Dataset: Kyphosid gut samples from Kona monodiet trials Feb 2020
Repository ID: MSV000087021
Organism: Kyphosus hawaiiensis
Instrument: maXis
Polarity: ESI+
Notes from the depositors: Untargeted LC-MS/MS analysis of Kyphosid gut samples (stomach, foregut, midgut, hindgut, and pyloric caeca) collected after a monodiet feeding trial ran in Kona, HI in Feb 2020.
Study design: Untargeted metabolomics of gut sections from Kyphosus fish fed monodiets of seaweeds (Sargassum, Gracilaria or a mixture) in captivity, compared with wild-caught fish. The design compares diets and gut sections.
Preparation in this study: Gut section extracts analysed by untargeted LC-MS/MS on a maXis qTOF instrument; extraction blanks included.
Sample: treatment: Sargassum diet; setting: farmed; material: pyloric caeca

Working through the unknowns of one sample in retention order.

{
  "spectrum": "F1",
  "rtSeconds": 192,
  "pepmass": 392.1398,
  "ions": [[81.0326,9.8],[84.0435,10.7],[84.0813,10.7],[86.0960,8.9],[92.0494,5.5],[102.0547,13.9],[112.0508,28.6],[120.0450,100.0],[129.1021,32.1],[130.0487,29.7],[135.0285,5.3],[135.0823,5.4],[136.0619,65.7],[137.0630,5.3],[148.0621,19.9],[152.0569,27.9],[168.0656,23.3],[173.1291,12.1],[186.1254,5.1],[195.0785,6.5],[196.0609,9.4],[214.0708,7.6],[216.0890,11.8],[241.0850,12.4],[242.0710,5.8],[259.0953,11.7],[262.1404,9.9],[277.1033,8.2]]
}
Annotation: Fragments with one fitting formula: 102.0547 C4H8NO2+, 92.0494 C6H6N+, 86.0960 C5H12N+, 84.0813 C5H10N+.

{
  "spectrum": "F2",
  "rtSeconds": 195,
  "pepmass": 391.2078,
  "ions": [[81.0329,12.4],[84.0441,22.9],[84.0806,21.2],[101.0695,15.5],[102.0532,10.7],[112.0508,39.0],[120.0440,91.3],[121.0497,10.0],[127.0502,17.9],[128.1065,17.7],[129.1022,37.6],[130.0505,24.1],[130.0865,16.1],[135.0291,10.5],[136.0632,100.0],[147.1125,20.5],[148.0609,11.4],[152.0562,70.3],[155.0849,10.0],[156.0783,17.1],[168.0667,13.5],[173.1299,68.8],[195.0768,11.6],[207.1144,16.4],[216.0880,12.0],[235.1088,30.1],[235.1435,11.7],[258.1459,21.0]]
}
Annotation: Likely formula C17H30N2O8 ([M+H]+, ion C17H31N2O8+). Likely class: Carboxylic acids and derivatives. This scan alone may not settle the call.
Peak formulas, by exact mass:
m/z 216.0880 C9H14NO5+
m/z 195.0768 C9H11N2O3+
m/z 168.0667 C8H10NO3+
m/z 155.0849 C12H11+
m/z 152.0562 C4H10NO5+
m/z 148.0609 C5H10NO4+
m/z 147.1125 C6H15N2O2+
m/z 136.0632 C7H8N2O+•
m/z 135.0291 C4H7O5+
m/z 130.0865 C6H12NO2+
m/z 130.0505 C5H8NO3+
m/z 129.1022 C6H13N2O+
m/z 128.1065 C7H14NO+
m/z 127.0502 C5H7N2O2+
m/z 120.0440 C7H6NO+
m/z 84.0806 C5H10N+
m/z 84.0441 C4H6NO+
m/z 81.0329 C5H5O+
Possible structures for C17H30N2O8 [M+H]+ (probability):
CC(C)CC(NCC(=O)C(O)C(O)C(O)CO)C(=O)N1CCCC1C(=O)O (in silico) 0.14
other 0.86

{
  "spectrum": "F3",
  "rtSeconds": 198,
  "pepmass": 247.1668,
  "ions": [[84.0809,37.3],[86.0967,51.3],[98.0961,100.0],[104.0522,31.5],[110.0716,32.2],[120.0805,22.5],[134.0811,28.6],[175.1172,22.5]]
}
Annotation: Best ion formula, uncertain: C11H23N2O4+. This scan alone may not settle the call.
Peak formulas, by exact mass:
m/z 134.0811 C5H12NO3+
m/z 120.0805 C8H10N+
m/z 98.0961 C6H12N+
m/z 86.0967 C5H12N+
m/z 84.0809 C5H10N+

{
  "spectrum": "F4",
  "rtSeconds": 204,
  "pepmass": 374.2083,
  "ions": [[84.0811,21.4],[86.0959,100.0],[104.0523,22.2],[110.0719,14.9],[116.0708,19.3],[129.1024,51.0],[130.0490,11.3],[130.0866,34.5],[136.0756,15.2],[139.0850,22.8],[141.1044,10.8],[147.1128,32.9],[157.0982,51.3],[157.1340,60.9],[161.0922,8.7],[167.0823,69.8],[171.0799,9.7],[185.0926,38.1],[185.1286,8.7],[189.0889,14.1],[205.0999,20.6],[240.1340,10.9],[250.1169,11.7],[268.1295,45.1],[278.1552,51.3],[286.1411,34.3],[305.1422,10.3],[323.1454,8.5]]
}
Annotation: Candidate ion formulas, none certain: C20H28N3O4+, score 0.35. Fragments with one fitting formula: 116.0708 C5H10NO2+, 86.0959 C5H12N+, 84.0811 C5H10N+. Often a marker: 86.0959 (leucine or isoleucine immonium), 84.0811 (lysine or pipecolate immonium); isomers are possible.

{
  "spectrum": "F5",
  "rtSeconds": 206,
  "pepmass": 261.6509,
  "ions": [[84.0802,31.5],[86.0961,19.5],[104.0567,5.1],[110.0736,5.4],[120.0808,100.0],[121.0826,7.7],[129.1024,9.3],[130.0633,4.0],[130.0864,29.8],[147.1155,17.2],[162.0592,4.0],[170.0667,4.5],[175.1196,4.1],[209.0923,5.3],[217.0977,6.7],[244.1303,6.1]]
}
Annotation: Unknown.

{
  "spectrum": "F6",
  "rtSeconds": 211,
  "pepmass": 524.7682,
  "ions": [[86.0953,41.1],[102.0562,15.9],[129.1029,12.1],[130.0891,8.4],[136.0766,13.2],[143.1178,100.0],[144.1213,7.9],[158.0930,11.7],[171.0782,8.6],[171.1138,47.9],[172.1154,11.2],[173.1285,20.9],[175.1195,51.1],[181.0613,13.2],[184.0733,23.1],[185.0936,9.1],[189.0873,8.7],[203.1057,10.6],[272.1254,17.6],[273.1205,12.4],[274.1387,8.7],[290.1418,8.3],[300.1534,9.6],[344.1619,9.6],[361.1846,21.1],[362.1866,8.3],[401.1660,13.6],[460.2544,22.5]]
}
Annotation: Fragments with one fitting formula: 136.0766 C8H10NO+, 129.1029 C6H13N2O+, 102.0562 C4H8NO2+, 86.0953 C5H12N+.

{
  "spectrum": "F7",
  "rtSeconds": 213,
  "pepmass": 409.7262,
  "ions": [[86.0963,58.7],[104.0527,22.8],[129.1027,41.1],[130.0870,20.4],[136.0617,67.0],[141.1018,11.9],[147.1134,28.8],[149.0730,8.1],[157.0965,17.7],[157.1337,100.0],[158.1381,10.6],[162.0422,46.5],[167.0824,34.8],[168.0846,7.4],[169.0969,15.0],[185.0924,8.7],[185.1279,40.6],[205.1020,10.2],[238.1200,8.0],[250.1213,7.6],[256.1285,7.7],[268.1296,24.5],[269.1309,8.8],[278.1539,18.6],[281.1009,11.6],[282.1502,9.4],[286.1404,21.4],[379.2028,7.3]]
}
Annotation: Fragments with one fitting formula: 130.0870 C6H12NO2+, 86.0963 C5H12N+. Often a marker: 86.0963 (leucine or isoleucine immonium); isomers are possible.

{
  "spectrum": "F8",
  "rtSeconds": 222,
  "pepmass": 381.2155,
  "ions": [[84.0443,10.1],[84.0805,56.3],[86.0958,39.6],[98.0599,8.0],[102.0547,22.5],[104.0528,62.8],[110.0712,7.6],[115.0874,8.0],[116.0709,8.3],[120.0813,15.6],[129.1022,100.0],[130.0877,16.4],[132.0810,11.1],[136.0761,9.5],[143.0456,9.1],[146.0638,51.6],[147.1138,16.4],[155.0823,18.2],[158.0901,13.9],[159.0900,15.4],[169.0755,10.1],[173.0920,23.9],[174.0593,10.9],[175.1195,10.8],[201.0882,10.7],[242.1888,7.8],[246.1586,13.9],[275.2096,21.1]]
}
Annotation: Fragments with one fitting formula: 132.0810 C9H10N+, 120.0813 C8H10N+, 116.0709 C5H10NO2+, 115.0874 C5H11N2O+, 102.0547 C4H8NO2+, 86.0958 C5H12N+, 84.0805 C5H10N+, 84.0443 C4H6NO+. Often a marker: 120.0813 (phenylalanine immonium), 86.0958 (leucine or isoleucine immonium), 84.0805 (lysine or pipecolate immonium); isomers are possible.

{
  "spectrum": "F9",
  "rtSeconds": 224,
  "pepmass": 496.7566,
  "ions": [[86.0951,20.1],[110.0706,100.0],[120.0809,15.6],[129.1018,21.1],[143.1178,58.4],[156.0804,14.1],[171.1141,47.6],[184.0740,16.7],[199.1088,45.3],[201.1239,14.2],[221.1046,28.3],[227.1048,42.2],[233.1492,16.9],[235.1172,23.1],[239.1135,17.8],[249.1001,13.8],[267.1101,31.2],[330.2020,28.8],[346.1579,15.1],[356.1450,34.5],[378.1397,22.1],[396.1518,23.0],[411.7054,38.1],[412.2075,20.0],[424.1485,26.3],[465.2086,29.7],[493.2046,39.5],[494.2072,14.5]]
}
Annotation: Fragments with one fitting formula: 156.0804 C11H10N+, 120.0809 C8H10N+. Often a marker: 120.0809 (phenylalanine immonium); isomers are possible.

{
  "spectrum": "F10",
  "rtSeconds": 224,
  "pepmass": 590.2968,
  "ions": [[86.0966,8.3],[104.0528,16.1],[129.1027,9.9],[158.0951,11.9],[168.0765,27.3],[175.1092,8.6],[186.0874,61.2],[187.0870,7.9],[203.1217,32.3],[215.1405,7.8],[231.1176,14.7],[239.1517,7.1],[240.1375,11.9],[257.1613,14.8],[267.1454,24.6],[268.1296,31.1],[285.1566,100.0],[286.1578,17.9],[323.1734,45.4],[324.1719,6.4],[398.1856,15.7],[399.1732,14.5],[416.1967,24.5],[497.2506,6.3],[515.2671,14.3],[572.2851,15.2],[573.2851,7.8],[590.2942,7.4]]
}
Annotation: Neutral losses: H2O to 572.2851. Fragments with one fitting formula: 86.0966 C5H12N+.

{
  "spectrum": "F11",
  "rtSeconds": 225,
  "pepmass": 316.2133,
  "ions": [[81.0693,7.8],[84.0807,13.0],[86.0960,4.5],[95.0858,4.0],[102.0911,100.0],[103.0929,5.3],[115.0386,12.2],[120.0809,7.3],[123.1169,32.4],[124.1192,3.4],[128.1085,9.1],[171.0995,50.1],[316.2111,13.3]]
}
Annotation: Best ion formula, uncertain: C16H30NO5+.
Peak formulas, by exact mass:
m/z 316.2111 C16H30NO5+ (precursor)
m/z 123.1169 C9H15+
m/z 120.0809 C8H10N+
m/z 115.0386 C5H7O3+
m/z 102.0911 C5H12NO+
m/z 95.0858 C7H11+
m/z 86.0960 C5H12N+
m/z 84.0807 C5H10N+
m/z 81.0693 C6H9+
Possible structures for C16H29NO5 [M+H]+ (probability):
COC(=O)CCC(=O)OCCN1C(C)(C)CC(O)CC1(C)C 0.24
other 0.76

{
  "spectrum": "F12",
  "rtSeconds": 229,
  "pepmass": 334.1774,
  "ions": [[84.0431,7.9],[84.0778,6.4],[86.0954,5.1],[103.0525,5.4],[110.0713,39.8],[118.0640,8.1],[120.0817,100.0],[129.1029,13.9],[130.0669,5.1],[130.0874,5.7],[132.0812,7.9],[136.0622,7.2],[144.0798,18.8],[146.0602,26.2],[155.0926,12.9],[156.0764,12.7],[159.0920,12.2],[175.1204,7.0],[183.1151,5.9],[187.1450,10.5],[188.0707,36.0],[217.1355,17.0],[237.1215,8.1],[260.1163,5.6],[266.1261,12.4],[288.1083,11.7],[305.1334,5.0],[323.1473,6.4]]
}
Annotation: [M+H]+ of C17H23N3O4; a weak lead is Pro-Phe-Ala, CC(NC(=O)C(Cc1ccccc1)NC(=O)C1CCCN1)C(=O)O or something close to it. This scan alone may not settle the call.
Peak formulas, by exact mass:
m/z 266.1261 C13H18N2O4+•
m/z 188.0707 C11H10NO2+
m/z 187.1450 C9H19N2O2+
m/z 159.0920 C10H11N2+
m/z 156.0764 C6H10N3O2+
m/z 146.0602 C9H8NO+
m/z 144.0798 C10H10N+
m/z 132.0812 C9H10N+
m/z 130.0874 C6H12NO2+
m/z 129.1029 C6H13N2O+
m/z 120.0817 C8H10N+
m/z 118.0640 C8H8N+
m/z 110.0713 C5H8N3+
m/z 86.0954 C5H12N+
Possible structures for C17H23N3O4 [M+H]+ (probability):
Pro-Phe-Ala, CC(NC(=O)C(Cc1ccccc1)NC(=O)C1CCCN1)C(=O)O 0.35
other 0.65

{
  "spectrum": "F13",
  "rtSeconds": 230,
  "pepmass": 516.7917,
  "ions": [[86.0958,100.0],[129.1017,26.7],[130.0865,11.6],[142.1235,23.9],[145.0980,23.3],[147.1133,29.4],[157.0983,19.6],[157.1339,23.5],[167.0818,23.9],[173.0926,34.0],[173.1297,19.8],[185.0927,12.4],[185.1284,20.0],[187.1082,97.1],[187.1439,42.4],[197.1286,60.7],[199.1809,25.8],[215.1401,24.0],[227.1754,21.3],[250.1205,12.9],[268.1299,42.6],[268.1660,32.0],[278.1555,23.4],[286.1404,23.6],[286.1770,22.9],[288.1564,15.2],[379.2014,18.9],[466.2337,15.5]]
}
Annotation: Fragments with one fitting formula: 142.1235 C8H16NO+, 86.0958 C5H12N+. Often a marker: 86.0958 (leucine or isoleucine immonium); isomers are possible.

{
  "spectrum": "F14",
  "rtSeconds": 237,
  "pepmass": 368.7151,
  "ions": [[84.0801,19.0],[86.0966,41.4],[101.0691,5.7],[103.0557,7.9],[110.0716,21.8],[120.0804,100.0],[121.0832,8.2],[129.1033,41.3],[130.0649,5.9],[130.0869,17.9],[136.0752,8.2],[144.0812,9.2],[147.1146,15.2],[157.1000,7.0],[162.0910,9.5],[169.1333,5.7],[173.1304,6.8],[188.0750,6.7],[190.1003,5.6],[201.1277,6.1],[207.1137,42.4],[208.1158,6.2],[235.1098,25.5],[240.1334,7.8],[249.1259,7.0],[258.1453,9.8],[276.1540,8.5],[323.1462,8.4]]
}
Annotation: Fragments with one fitting formula: 144.0812 C10H10N+, 130.0869 C6H12NO2+, 130.0649 C9H8N+, 129.1033 C6H13N2O+, 120.0804 C8H10N+, 86.0966 C5H12N+, 84.0801 C5H10N+. Often a marker: 120.0804 (phenylalanine immonium), 86.0966 (leucine or isoleucine immonium), 84.0801 (lysine or pipecolate immonium); isomers are possible.

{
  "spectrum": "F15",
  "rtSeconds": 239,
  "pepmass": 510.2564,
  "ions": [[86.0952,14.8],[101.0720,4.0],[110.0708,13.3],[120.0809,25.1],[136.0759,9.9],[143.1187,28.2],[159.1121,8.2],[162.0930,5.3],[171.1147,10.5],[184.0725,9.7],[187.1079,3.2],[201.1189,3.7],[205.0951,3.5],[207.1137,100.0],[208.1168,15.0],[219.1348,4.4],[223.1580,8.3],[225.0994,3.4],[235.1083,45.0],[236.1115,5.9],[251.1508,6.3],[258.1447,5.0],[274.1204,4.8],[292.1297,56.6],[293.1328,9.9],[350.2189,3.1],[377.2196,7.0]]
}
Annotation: [M+H]+ of C23H35N5O8; a weak lead is CC(C)CC(NC(=O)C(CO)NC(=O)CNC(=O)C(Cc1ccccc1)NC(=O)C(N)CO)C(=O)O or something close to it. Likely class: Polypeptides.
Peak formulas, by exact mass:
m/z 292.1297 C14H18N3O4+
m/z 258.1447 C11H20N3O4+
m/z 235.1083 C12H15N2O3+
m/z 219.1348 C9H19N2O4+
m/z 207.1137 C11H15N2O2+
m/z 184.0725 C7H10N3O3+
m/z 159.1121 C7H15N2O2+
m/z 143.1187 C7H15N2O+
m/z 136.0759 C8H10NO+
m/z 120.0809 C8H10N+
m/z 110.0708 C5H8N3+

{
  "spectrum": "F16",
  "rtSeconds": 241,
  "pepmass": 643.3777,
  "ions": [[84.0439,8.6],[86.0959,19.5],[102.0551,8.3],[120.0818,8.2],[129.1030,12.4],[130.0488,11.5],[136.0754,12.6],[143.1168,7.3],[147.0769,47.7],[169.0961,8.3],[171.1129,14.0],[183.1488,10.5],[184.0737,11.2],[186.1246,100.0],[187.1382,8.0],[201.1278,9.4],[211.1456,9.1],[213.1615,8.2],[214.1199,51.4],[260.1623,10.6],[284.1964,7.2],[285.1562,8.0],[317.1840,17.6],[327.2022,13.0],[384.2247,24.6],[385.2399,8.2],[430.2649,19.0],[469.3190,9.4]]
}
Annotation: Fragments with one fitting formula: 129.1030 C6H13N2O+, 120.0818 C8H10N+, 102.0551 C4H8NO2+, 86.0959 C5H12N+, 84.0439 C4H6NO+.

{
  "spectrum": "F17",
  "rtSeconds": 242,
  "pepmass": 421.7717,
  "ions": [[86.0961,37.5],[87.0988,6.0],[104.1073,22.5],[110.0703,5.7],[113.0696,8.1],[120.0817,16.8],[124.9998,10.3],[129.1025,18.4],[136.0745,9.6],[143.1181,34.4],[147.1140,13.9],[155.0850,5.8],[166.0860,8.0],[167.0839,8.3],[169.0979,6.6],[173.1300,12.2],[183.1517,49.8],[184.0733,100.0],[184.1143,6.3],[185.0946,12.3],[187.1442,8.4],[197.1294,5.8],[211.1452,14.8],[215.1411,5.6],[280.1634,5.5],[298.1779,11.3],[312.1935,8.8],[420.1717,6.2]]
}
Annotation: Fragments with one fitting formula: 155.0850 C12H11+, 120.0817 C8H10N+, 104.1073 C5H14NO+, 86.0961 C5H12N+. Often a marker: 120.0817 (phenylalanine immonium), 104.1073 (choline); isomers are possible.

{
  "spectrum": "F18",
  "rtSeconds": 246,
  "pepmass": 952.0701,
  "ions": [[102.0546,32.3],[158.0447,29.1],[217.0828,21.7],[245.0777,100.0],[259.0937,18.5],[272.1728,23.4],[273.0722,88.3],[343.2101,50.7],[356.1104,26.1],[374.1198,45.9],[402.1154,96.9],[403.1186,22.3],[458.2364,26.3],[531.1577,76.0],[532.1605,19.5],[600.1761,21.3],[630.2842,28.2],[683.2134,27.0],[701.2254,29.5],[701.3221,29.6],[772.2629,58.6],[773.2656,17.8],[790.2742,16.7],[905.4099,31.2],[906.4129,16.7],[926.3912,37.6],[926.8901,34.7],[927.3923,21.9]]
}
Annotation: Fragments with one fitting formula: 102.0546 C4H8NO2+.

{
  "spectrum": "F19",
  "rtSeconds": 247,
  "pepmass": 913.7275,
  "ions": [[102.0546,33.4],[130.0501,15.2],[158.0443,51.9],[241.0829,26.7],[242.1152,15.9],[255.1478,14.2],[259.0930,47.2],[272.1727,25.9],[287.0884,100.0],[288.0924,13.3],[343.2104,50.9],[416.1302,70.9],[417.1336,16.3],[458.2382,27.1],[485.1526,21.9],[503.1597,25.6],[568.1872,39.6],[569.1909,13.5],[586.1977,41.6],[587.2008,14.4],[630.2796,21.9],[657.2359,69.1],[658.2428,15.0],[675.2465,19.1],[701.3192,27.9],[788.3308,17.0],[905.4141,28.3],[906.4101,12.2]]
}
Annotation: Fragments with one fitting formula: 130.0501 C5H8NO3+, 102.0546 C4H8NO2+.
